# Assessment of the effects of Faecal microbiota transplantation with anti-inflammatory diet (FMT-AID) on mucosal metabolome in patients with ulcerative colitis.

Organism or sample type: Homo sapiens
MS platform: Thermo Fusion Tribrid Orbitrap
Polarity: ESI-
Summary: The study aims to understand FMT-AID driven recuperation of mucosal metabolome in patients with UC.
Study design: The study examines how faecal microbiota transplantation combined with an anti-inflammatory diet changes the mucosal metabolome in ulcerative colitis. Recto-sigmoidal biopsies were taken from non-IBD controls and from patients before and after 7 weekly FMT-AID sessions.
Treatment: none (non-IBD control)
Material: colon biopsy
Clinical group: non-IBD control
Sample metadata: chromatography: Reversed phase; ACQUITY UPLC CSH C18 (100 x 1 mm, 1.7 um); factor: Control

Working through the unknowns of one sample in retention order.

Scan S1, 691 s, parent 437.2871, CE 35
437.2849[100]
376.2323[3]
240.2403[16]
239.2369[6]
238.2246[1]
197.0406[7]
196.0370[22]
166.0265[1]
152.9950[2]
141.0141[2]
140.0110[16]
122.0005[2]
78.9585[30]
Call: The ion is C21H43NO6P-. Class: Glycerophospholipids. The selected precursor is its M+1 isotope peak. Estimated probability 0.93.

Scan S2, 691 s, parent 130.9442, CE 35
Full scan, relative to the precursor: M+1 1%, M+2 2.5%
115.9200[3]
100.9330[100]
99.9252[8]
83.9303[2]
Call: Likely inorganic or metal-containing ion. Estimated probability 0.80.

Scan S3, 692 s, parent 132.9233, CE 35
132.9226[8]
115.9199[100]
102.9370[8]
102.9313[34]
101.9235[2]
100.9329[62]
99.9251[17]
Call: Likely inorganic or metal-containing ion. Estimated probability 0.80.

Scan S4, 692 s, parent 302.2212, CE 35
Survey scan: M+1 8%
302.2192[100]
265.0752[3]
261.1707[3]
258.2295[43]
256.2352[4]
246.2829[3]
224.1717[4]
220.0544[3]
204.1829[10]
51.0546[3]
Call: The ion is C20H29O2-. The selected precursor is its M+1 isotope peak.

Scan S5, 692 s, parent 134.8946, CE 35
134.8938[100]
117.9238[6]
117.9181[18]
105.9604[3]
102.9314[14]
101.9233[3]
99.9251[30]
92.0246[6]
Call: Likely inorganic or metal-containing ion. Estimated probability 0.80.

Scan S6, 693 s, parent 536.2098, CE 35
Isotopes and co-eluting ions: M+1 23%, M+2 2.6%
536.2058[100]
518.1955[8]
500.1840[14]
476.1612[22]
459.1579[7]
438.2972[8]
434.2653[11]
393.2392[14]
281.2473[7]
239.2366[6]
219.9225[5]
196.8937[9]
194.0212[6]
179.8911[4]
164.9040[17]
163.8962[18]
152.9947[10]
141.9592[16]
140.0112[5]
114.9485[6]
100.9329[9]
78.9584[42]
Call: Mass differences fit H2O to 518.1955, 2 H2O to 500.1840.

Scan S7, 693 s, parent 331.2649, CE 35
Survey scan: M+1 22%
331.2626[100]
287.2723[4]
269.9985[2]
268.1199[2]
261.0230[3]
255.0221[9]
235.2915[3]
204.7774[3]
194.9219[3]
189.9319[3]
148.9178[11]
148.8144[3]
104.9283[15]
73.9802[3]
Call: The ion is C22H35O2-.

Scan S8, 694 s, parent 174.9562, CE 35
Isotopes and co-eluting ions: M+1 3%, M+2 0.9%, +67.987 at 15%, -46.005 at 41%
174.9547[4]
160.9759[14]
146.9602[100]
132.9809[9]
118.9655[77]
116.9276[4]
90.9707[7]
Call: Likely calcium adduct ion: CaC3H3O6-. Estimated probability 0.89.
